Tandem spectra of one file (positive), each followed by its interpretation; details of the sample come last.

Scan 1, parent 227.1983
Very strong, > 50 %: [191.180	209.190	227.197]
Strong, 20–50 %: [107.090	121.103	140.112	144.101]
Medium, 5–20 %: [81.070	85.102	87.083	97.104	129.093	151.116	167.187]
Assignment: No annotation. Retention 329 s.

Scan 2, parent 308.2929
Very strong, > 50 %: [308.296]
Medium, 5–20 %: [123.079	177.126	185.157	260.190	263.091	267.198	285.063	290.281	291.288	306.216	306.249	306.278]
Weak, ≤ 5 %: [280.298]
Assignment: Best ion formula, uncertain: C20H38NO+. A better scan would help confirm this. Retention 329 s.

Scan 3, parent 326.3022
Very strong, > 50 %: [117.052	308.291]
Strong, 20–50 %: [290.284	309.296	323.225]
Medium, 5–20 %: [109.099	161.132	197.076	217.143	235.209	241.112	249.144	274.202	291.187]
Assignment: Ion formula C20H40NO2+; adduct and structure open. A better scan would help confirm this. Retention 329 s.

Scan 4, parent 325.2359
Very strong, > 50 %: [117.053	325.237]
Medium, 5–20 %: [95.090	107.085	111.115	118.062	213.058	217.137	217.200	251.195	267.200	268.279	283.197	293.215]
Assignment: Best ion formula, uncertain: C19H33O4+. A better scan would help confirm this. Retention 330 s.

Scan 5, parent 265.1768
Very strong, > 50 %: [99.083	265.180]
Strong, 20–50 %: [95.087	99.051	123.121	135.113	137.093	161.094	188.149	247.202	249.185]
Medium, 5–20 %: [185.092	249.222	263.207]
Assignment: Best ion formula, uncertain: C16H25O3+. A better scan would help confirm this. Retention 331 s.

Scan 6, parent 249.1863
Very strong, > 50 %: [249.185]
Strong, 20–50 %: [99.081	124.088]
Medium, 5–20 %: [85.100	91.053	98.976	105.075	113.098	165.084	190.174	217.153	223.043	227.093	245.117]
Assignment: Best ion formula, uncertain: C16H25O2+. A better scan would help confirm this. Retention 332 s.

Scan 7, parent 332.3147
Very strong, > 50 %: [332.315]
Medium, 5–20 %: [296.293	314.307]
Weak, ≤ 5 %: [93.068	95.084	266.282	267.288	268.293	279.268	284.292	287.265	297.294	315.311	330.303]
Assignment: Best ion formula, uncertain: C19H42NO3+. Retention 332 s.

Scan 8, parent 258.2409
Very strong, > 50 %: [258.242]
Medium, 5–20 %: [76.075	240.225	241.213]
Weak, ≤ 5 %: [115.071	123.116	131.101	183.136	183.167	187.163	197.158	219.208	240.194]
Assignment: [M+H]+ of C15H31NO2; a weak lead is Lauric isopropanolamide, CCCCCCCCCCCC(=O)NCC(C)O or something close to it. Retention 333 s.

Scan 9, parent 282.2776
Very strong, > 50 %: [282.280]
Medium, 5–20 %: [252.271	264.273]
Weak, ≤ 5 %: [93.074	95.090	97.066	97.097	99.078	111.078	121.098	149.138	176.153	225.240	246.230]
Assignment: Ion formula C18H36NO+; adduct and structure open. Retention 333 s.

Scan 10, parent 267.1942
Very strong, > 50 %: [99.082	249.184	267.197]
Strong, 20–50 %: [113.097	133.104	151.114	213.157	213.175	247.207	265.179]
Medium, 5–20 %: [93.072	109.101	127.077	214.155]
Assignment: Losses from the precursor: H2O to 249.184. By mass alone: 113.097 C7H13O+, 109.101 C8H13+. Retention 333 s.

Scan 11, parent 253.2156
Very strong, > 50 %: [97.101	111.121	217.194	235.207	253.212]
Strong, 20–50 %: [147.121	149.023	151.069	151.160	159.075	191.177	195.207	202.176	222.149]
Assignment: Ion formula C16H29O2+; adduct and structure open. Retention 334 s.

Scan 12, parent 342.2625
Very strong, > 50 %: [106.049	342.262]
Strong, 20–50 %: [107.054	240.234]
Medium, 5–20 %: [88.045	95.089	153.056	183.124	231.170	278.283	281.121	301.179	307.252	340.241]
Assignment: Ion formula C19H36NO4+; adduct and structure open. A better scan would help confirm this. Retention 334 s.

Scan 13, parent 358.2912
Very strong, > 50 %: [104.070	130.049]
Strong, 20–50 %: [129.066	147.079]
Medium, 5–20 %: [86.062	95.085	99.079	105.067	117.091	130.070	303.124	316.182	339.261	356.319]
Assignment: Best ion formula, uncertain: C20H40NO4+. A better scan would help confirm this. (p = 0.88). Retention 335 s.
Fragment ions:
- 95.085: C7H11+
- 99.079: C6H11O+
- 104.070: C4H10NO2+
- 117.091: C6H13O2+
- 130.049: C5H8NO3+
- 147.079: C10H11O+

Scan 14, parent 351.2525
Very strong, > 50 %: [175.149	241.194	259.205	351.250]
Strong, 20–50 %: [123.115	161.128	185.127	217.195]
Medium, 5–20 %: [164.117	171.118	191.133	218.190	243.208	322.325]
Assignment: Likely formula C21H34O4 ([M+H]+, ion C21H35O4+). Retention 336 s.

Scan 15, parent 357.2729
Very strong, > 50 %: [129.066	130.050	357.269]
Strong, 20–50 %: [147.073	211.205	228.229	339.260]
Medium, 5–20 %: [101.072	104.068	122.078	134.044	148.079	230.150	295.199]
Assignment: Losses from the precursor: H2O to 339.260, C5H7NO3 to 228.229. By mass alone: 101.072 C4H9N2O+. Retention 337 s.

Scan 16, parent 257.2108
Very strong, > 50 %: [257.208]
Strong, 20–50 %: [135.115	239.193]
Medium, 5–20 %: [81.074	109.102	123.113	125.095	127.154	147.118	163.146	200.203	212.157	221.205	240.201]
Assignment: Best ion formula, uncertain: C15H29O3+. Retention 337 s.

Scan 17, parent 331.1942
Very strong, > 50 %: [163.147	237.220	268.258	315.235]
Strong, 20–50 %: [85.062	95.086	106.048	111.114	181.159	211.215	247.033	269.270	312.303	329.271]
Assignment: By mass alone: 163.147 C12H19+, 95.086 C7H11+. Retention 337 s.

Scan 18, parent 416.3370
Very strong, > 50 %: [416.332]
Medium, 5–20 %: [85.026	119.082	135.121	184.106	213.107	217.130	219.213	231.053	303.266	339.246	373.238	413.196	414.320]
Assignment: Best ion formula, uncertain: C23H46NO5+. Retention 337 s.

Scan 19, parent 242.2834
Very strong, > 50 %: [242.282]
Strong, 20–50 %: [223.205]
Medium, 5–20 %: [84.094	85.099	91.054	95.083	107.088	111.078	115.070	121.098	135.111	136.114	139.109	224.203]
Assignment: Best ion formula, uncertain: C16H36N+. Retention 338 s.

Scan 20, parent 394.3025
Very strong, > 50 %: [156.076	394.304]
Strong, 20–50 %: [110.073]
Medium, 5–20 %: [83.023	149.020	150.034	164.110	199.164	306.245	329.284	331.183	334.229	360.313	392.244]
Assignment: Ion formula C22H40N3O3+; adduct and structure open. A better scan would help confirm this. Retention 338 s.

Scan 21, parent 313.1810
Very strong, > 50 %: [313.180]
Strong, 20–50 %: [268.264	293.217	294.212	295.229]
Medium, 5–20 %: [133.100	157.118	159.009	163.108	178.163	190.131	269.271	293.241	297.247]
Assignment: Best ion formula, uncertain: C20H25O3+. The call may need more than this one scan. Much of the strong signal is not assigned to this ion. Retention 338 s.

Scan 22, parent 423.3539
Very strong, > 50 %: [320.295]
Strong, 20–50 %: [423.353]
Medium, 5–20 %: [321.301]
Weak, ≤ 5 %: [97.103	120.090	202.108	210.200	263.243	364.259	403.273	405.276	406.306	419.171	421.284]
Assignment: Best ion formula, uncertain: C25H47N2O3+. A better scan would help confirm this. (p = 0.73). Retention 339 s.
Fragment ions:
- 320.295: C21H38NO+
- 423.353: precursor
Candidates, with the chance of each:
- 0.27 CCCCCCC(O)CC=CCCCCCCCC(=O)NCCC[N+](C)(C)CC(=O)[O-] as [M+H-H2O]+
- 0.06 CCCCCC=CCC=CCCCCCCCC(=O)NCCC[N+](C)(C)CC(=O)[O-] as [M+H]+
- 0.67 other

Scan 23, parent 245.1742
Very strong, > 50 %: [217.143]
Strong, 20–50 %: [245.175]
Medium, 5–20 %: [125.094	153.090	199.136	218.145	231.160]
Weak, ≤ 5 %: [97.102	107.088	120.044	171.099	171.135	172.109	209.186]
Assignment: Likely formula C13H24O4 ([M+H]+, ion C13H25O4+). Class: Fatty Acyls. A better scan would help confirm this. (p = 0.90). Retention 339 s.
Fragment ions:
- 125.094: C8H13O+
- 217.143: C11H21O4+
- 245.175: precursor
Candidates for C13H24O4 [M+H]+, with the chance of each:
- 0.11 Diethyl azelate, CCOC(=O)CCCCCCCC(=O)OCC
- 0.05 diethyl 2-hexylpropanedioate, CCCCCCC(C(=O)OCC)C(=O)OCC
- 0.84 other

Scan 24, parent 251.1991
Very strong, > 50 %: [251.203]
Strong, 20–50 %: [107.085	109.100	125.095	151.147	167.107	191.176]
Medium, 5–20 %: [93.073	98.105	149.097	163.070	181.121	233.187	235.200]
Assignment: Losses from the precursor: H2O to 233.187. By mass alone: 167.107 C10H15O2+, 151.147 C11H19+, 149.097 C10H13O+. Retention 340 s.

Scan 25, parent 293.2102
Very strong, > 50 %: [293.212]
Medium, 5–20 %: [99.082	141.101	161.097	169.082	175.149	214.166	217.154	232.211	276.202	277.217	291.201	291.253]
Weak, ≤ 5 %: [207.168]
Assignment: Ion formula C18H29O3+; adduct and structure open. A better scan would help confirm this. Retention 340 s.

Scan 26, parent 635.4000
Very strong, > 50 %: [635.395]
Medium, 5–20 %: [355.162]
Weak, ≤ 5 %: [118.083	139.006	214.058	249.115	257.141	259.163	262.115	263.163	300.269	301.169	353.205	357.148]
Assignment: Best ion formula, uncertain: C30H60NaO12+. Another ion of the same compound would help confirm this. Retention 340 s.

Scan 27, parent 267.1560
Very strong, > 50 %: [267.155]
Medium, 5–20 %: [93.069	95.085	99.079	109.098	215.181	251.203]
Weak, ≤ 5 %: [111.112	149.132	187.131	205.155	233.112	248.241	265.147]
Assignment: By mass alone: 95.085 C7H11+. Retention 341 s.

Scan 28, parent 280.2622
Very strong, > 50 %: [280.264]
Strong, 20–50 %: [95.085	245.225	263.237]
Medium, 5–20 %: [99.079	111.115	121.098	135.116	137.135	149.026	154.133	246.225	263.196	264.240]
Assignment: Likely the lipid FA 18:2 amide (C18H33NO, [M+H]+). Retention 341 s.

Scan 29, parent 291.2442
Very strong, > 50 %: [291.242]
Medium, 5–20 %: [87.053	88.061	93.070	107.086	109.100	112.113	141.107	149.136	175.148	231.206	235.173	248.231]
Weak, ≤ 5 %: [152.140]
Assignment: Ion formula C18H31N2O+; adduct and structure open. A better scan would help confirm this. Retention 342 s.

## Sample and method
Organism or sample type: Homo sapiens
Acquired on: maXis
Preparation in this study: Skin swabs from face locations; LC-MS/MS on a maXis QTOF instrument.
Time: day 14, 4 hours after use
Material: facial skin swab
Treatment: Colgate facial cleanser
Study: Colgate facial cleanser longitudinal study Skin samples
